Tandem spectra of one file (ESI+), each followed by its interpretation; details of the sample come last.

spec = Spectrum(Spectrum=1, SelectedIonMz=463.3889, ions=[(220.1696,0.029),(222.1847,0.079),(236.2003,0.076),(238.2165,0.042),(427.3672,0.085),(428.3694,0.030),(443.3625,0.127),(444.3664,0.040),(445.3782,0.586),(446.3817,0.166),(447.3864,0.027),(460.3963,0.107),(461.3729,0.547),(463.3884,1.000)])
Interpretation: C28H51N2O3+; most likely C28H50N2O3 as [M+H]+. No structure assigned. Retention time: 4.9 min.

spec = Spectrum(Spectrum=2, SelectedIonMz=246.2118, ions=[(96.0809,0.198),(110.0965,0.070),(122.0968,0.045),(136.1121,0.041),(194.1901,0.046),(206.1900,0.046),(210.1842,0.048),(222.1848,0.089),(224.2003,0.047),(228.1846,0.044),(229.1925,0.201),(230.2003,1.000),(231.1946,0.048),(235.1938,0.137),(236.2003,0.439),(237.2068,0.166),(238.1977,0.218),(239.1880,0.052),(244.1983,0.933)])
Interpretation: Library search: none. No confident formula. Retention time: 5.0 min.

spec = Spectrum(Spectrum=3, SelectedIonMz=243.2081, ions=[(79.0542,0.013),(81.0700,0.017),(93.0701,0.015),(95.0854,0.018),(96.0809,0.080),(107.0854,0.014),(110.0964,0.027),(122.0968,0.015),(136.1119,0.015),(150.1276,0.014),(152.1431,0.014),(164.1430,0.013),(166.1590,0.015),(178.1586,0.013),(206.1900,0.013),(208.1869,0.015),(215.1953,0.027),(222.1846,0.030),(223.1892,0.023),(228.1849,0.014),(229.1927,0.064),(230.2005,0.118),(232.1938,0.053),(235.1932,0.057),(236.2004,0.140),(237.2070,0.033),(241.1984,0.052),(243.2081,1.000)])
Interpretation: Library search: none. No confident formula. Low-mass fragments fit 166.1590 C11H20N+, 152.1431 C10H18N+, 110.0964 C7H12N+, 107.0854 C8H11+, 96.0809 C6H10N+, 95.0854 C7H11+, 93.0701 C7H9+, 81.0700 C6H9+, 79.0542 C6H7+. Retention time: 5.0 min.

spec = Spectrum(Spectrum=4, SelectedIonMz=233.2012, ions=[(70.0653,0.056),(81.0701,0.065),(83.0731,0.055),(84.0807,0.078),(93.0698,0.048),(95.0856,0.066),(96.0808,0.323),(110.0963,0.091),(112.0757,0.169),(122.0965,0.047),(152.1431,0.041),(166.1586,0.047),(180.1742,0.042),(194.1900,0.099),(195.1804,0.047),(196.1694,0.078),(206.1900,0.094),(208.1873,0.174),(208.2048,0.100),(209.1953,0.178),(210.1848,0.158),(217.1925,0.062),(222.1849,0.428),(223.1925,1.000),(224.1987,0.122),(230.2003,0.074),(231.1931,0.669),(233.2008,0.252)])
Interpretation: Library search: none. No confident formula. Low-mass fragments fit 110.0963 C7H12N+, 96.0808 C6H10N+, 95.0856 C7H11+, 84.0807 C5H10N+, 81.0701 C6H9+, 70.0653 C4H8N+. Retention time: 5.1 min.

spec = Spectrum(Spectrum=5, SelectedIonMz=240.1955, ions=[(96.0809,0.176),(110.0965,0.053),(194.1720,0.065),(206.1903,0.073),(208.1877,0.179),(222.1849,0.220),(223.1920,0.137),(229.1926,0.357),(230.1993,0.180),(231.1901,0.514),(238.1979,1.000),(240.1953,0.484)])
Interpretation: Ion formula probably C14H26NO2+. Some main peaks are unassigned, so the spectrum may be mixed. Retention time: 4.9 min.

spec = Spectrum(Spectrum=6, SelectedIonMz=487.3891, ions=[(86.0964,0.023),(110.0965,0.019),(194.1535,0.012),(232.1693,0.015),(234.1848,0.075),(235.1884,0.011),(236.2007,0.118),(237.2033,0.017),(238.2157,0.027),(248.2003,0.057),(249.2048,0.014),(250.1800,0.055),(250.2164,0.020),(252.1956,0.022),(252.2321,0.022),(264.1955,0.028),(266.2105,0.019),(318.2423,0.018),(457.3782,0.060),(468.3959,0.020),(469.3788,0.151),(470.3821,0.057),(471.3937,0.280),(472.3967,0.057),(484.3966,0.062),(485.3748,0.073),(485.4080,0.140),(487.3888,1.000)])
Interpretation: C30H51N2O3+; most likely C30H50N2O3 as [M+H]+. No structure assigned. Retention time: 4.9 min.

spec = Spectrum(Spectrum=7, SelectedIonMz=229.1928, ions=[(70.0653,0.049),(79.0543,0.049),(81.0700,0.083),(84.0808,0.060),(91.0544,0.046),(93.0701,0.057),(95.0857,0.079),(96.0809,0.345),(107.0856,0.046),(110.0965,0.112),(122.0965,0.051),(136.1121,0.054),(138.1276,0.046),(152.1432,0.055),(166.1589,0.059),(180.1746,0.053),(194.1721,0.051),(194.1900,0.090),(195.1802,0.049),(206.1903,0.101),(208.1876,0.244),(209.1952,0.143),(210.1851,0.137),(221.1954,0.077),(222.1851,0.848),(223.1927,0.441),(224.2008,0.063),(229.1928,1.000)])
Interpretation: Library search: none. No confident formula. Low-mass fragments fit 166.1589 C11H20N+, 152.1432 C10H18N+, 138.1276 C9H16N+, 110.0965 C7H12N+, 107.0856 C8H11+, 96.0809 C6H10N+, 95.0857 C7H11+, 93.0701 C7H9+, 84.0808 C5H10N+, 81.0700 C6H9+, 79.0543 C6H7+, 70.0653 C4H8N+. Retention time: 5.1 min.

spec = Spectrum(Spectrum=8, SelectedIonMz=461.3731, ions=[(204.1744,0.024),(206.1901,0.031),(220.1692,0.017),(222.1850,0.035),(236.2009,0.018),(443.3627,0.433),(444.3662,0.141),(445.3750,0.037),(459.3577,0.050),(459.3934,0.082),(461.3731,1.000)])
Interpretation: Ion formula probably C28H49N2O3+. (p = 0.82). Retention time: 5.1 min.
Peaks: 204.1744 = C14H22N+; 206.1901 = C14H24N+; 220.1692 = C14H22NO+; 222.1850 = C14H24NO+; 236.2009 = C15H26NO+; 443.3627 = C28H47N2O2+ loss of H2O; 461.3731 = C28H49N2O3+ precursor

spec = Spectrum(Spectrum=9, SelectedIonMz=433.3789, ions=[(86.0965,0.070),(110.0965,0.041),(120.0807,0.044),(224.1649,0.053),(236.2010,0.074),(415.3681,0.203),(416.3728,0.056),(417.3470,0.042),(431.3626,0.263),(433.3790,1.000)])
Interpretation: Ion formula C27H49N2O2+; adduct and structure open. (p = 0.96). Retention time: 4.8 min.
Peaks: 86.0965 = C5H12N+; 110.0965 = C7H12N+; 120.0807 = C8H10N+; 224.1649 = C13H22NO2+; 236.2010 = C15H26NO+; 415.3681 = C27H47N2O+ loss of H2O; 417.3470 = C26H45N2O2+ loss of CH4; 433.3790 = C27H49N2O2+ precursor
Chance of each structure for C27H48N2O2 [M+H]+: C1CCCC2CCCN3CCC(CCCCCC4CCCN5CCC(CC1)OC45)OC23, p=0.13; CC1CN2CCCC3CCCCC4CCN5CCCC(CCCCCCC1OC32)C5O4 (in silico), p=0.08; something else, p=0.79

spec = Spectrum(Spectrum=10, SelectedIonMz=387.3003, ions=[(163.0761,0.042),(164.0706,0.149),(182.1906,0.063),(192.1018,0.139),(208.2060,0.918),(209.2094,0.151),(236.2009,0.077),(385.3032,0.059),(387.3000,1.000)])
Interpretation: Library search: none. Tentative formulas, best first: C24H39N2O2+ 0.79. Top candidate: [M+H]+ of C24H38N2O2. Assuming C24H39N2O2+: fragments: 236.2009 C15H26NO+, 208.2060 C14H26N+, 192.1018 C11H14NO2+, 182.1906 C12H24N+, 164.0706 C9H10NO2+, 163.0761 C10H11O2+. Retention time: 5.0 min.

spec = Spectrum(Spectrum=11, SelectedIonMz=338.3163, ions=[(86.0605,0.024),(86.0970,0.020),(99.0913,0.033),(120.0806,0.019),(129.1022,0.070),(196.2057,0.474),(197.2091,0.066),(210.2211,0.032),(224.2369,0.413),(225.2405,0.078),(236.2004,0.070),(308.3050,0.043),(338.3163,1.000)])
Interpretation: Ion formula probably C20H40N3O+. (p = 0.63). Retention time: 4.9 min.
Peaks: 86.0605 = C4H8NO+; 86.0970 = C5H12N+; 99.0913 = C5H11N2+; 120.0806 = C8H10N+; 129.1022 = C6H13N2O+; 196.2057 = C13H26N+; 210.2211 = C14H28N+; 224.2369 = C15H30N+; 236.2004 = C15H26NO+; 308.3050 = C19H38N3+ loss of CH2O; 338.3163 = C20H40N3O+ precursor

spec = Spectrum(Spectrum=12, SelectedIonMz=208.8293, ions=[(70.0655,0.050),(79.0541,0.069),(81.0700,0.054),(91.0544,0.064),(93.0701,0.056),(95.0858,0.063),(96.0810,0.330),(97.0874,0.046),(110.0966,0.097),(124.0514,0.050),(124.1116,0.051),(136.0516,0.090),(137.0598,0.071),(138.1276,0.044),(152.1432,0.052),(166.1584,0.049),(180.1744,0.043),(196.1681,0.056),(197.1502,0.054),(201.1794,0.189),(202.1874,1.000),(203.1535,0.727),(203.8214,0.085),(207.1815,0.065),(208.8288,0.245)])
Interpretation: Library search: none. No confident formula. Retention time: 5.2 min.

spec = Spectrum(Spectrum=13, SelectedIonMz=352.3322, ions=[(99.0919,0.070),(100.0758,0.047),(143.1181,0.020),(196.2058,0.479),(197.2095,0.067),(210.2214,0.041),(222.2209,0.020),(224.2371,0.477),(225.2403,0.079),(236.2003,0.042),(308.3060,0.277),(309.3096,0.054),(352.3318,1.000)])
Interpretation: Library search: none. Tentative formulas, best first: C21H42N3O+ 0.65. Top candidate: [M+H]+ of C21H41N3O. Assuming C21H42N3O+: assigned ions: 308.3060 C19H38N3+, 236.2003 C15H26NO+, 224.2371 C15H30N+, 222.2209 C15H28N+, 210.2214 C14H28N+, 196.2058 C13H26N+, 143.1181 C7H15N2O+, 100.0758 C5H10NO+, 99.0919 C5H11N2+. Retention time: 4.9 min.

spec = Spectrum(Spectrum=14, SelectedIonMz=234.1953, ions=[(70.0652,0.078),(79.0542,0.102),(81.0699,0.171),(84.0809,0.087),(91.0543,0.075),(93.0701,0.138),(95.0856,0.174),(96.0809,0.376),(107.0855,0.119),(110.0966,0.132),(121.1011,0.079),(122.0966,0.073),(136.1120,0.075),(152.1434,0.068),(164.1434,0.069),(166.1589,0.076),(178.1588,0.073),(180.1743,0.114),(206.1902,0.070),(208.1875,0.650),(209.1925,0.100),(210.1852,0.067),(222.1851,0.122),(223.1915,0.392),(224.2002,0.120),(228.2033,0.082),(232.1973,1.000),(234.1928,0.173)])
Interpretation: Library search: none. No confident formula. Low-mass fragments fit 166.1589 C11H20N+, 164.1434 C11H18N+, 152.1434 C10H18N+, 136.1120 C9H14N+, 122.0966 C8H12N+, 121.1011 C9H13+, 110.0966 C7H12N+, 107.0855 C8H11+, 96.0809 C6H10N+, 95.0856 C7H11+, 93.0701 C7H9+, 91.0543 C7H7+, 84.0809 C5H10N+, 81.0699 C6H9+, 79.0542 C6H7+, 70.0652 C4H8N+. Retention time: 5.2 min.

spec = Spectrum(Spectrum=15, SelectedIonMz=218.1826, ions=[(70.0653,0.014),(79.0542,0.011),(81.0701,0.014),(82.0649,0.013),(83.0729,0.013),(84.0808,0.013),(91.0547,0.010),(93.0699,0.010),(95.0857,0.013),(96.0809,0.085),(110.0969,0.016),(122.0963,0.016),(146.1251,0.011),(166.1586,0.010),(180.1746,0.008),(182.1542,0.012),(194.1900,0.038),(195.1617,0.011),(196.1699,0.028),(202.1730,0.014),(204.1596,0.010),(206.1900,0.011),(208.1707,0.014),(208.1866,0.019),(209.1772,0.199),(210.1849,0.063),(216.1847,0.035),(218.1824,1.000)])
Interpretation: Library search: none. No confident formula. Retention time: 5.1 min.

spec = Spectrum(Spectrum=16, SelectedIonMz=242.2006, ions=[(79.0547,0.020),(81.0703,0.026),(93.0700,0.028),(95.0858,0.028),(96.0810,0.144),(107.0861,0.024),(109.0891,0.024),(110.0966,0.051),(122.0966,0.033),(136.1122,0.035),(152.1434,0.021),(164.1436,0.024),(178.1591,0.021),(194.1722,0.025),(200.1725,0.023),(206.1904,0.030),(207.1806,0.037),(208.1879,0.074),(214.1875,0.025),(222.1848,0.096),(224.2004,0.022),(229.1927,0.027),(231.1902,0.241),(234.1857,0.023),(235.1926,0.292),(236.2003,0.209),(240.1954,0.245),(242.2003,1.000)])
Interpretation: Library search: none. No confident formula. Retention time: 4.9 min.

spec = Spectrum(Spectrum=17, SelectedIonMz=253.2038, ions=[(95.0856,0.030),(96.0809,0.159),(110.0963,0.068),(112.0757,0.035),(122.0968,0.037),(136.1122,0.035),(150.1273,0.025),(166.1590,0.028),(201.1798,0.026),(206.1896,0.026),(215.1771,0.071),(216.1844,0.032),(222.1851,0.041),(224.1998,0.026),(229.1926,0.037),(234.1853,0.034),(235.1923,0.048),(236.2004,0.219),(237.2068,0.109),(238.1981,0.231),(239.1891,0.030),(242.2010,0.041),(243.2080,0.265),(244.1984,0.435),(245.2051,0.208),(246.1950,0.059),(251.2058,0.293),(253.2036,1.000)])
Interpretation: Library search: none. No confident formula. Mass differences fit H2O to 235.1923. Low-mass fragments fit 166.1590 C11H20N+, 150.1273 C10H16N+, 136.1122 C9H14N+, 122.0968 C8H12N+, 110.0963 C7H12N+, 96.0809 C6H10N+. Retention time: 5.1 min.

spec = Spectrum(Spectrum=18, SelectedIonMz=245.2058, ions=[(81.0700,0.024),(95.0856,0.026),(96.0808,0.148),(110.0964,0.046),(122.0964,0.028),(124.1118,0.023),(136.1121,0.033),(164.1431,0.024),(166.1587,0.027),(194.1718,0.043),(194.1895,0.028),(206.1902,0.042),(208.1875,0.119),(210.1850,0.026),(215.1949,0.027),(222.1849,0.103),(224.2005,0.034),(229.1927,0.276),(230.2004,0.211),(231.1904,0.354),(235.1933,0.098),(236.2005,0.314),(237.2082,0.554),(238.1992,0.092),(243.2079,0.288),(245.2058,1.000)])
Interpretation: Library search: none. No confident formula. Retention time: 5.1 min.

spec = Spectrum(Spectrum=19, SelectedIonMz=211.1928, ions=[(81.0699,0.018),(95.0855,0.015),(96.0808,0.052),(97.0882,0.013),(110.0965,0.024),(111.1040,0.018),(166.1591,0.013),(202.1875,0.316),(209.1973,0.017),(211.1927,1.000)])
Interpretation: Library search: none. No confident formula. Low-mass fragments fit 110.0965 C7H12N+, 96.0808 C6H10N+. Retention time: 5.1 min.

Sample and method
Source: Xestospongia (sponge)
Run details: method: C18 reversed phase, positive ESI, Bruker ImpactII Qq-TOF; extract: dichloromethane-methanol (1:1); material: frozen sponge tissue; setting: Solomon Islands
Data set: Mass spec data for marine sponges of disparate phylogeny
